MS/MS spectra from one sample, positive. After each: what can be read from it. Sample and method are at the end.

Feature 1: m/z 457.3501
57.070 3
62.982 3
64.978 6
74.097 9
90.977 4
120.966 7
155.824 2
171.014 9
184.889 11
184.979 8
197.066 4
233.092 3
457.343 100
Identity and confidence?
Low-mass fragments fit 74.097 C4H12N+, 57.070 C4H9+. RT = 12.2 min

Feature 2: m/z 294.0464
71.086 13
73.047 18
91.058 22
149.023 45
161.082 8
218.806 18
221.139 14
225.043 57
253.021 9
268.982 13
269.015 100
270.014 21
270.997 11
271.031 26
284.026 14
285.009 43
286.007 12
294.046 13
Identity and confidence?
Low-mass fragments fit 71.086 C5H11+. RT = 14.9 min

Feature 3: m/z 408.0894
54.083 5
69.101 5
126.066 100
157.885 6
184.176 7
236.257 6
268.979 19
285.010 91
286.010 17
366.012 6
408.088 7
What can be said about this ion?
Likely siloxane background ion. RT = 15.9 min

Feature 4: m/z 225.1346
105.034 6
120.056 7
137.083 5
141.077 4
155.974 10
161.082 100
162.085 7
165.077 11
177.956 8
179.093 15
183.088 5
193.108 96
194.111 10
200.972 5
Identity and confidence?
[M+H]+ of C10H16N4O2; best candidate, uncertain: COC(CNc1c(C#N)c(C)nn1C)OC. RT = 14.1 min.
Candidates for C10H16N4O2 [M+H]+, with the chance of each: COC(CNc1c(C#N)c(C)nn1C)OC, p=0.54; not listed, p=0.46
Assigned peaks: 193.108 C9H13N4O+ loss of CH4O; 183.088 C7H11N4O2+ loss of C3H6; 179.093 C8H11N4O+ loss of C2H6O; 165.077 C7H9N4O+ loss of C3H8O; 161.082 C8H9N4+ loss of C2H8O2; 141.077 C5H9N4O+ loss of C5H8O; 137.083 C6H9N4+ loss of C4H8O2; 120.056 C6H6N3+ loss of C4H11NO2; 105.034 C7H5O+ loss of C3H12N4O

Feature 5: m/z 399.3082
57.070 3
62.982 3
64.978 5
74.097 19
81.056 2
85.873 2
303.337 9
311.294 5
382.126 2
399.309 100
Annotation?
Low-mass fragments fit 74.097 C4H12N+, 57.070 C4H9+. RT = 12.1 min

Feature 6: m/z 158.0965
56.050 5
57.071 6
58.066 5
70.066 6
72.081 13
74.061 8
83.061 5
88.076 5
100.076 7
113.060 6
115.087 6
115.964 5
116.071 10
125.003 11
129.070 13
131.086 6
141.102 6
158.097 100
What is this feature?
C11H12N+; most likely C11H11N as [M+H]+. No structure assigned. RT = 14.1 min

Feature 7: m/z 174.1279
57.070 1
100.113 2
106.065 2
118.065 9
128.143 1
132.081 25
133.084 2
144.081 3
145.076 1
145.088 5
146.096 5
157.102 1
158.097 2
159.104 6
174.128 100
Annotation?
[M+H]+ of C12H15N; probably 2,2,4-Trimethyl-1,2-dihydroquinoline, CC1=CC(C)(C)Nc2ccccc21 or a near isomer. RT = 13.0 min.
Candidates for C12H15N [M+H]+, with the chance of each: 2,2,4-Trimethyl-1,2-dihydroquinoline, CC1=CC(C)(C)Nc2ccccc21, p=0.47; not listed, p=0.53
Assigned peaks: 174.128 C12H16N+ (precursor); 159.104 C11H13N+•; 158.097 C11H12N+ loss of CH4; 157.102 C12H13+ loss of NH3; 146.096 C10H12N+ loss of C2H4; 145.088 C10H11N+•; 144.081 C10H10N+ loss of C2H6; 132.081 C9H10N+ loss of C3H6; 118.065 C8H8N+ loss of C4H8; 106.065 C7H8N+ loss of C5H8; 57.070 C4H9+ loss of C8H7N

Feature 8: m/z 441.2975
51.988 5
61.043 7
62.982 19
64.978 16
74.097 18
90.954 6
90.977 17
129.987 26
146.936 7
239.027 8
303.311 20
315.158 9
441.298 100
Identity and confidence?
Composition C26H42NaO4+; not identified further. Much of the strong signal is not assigned to this ion. RT = 13.8 min

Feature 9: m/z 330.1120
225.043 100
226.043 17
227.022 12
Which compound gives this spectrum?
Likely siloxane background ion. RT = 15.9 min

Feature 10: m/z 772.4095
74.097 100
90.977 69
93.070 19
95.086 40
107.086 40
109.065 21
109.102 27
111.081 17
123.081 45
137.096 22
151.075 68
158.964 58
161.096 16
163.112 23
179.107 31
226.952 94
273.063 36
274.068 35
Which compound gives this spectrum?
Low-mass fragments fit 163.112 C11H15O+, 161.096 C11H13O+, 137.096 C9H13O+, 123.081 C8H11O+, 111.081 C7H11O+, 109.102 C8H13+, 109.065 C7H9O+, 107.086 C8H11+, 95.086 C7H11+, 93.070 C7H9+, 74.097 C4H12N+. RT = 12.1 min

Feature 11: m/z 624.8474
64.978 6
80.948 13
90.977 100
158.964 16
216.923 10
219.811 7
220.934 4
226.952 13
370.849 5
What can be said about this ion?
Likely inorganic or metal-containing ion. A better scan would help confirm this. RT = 14.0 min

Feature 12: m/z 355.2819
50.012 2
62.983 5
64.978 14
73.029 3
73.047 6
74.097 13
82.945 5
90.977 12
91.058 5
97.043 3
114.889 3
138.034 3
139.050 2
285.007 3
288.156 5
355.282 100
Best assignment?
Likely siloxane background ion. A better scan would help confirm this. RT = 12.5 min

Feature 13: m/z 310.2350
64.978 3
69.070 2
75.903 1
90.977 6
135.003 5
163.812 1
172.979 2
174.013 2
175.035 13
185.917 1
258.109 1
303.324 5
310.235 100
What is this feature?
Composition C16H33NNaO3+; not identified further. Another ion of the same compound would help confirm this. RT = 13.9 min

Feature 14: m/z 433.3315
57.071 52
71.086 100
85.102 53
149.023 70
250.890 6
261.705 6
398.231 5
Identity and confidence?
C27H45O4+; most likely C27H44O4 as [M+H]+. No structure assigned. RT = 14.4 min.
Candidates for C27H44O4 [M+H]+, with the chance of each: CC(C)CCCCCCCOC(=O)c1ccccc1C(=O)OCCCCCCC(C)C, p=0.14; 2-O-decyl 1-O-nonyl benzene-1,2-dicarboxylate, CCCCCCCCCCOC(=O)c1ccccc1C(=O)OCCCCCCCCC, p=0.09; not listed, p=0.77
Assigned peaks: 149.023 C8H5O3+; 85.102 C6H13+; 71.086 C5H11+; 57.071 C4H9+

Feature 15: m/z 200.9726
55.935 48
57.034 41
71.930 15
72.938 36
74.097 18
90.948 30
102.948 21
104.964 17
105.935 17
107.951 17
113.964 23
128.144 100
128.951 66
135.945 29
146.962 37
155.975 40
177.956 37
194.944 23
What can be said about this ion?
Likely inorganic or metal-containing ion. RT = 14.7 min

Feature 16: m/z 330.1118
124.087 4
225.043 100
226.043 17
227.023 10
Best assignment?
Likely siloxane background ion. RT = 14.7 min

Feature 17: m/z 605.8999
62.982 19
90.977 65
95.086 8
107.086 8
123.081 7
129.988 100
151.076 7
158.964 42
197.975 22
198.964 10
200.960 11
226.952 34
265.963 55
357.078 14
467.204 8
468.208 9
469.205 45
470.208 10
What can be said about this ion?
Likely inorganic or metal-containing ion. RT = 13.5 min

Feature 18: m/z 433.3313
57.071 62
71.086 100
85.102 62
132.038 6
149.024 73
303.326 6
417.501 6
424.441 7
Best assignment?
C27H45O4+; most likely C27H44O4 as [M+H]+. No structure assigned. RT = 15.9 min.
Candidates for C27H44O4 [M+H]+, with the chance of each: CC(C)CCCCCCCOC(=O)c1ccccc1C(=O)OCCCCCCC(C)C, p=0.14; 2-O-decyl 1-O-nonyl benzene-1,2-dicarboxylate, CCCCCCCCCCOC(=O)c1ccccc1C(=O)OCCCCCCCCC, p=0.09; not listed, p=0.77
Assigned peaks: 149.024 C8H5O3+; 85.102 C6H13+; 71.086 C5H11+; 57.071 C4H9+

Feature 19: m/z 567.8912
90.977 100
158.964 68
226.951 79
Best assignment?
Likely inorganic or metal-containing ion. RT = 13.1 min

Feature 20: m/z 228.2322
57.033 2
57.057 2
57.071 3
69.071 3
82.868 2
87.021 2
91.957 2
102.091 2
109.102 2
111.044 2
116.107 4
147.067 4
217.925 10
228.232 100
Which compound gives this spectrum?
Tentative composition C14H30NO+. RT = 14.0 min

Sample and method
MS platform: Q Exactive HF
Preparation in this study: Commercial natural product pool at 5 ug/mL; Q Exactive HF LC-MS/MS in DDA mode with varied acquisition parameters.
Method: DDA, isolation window setting 3
Dose: 5 ug/mL
Material: commercial natural products pool
Project: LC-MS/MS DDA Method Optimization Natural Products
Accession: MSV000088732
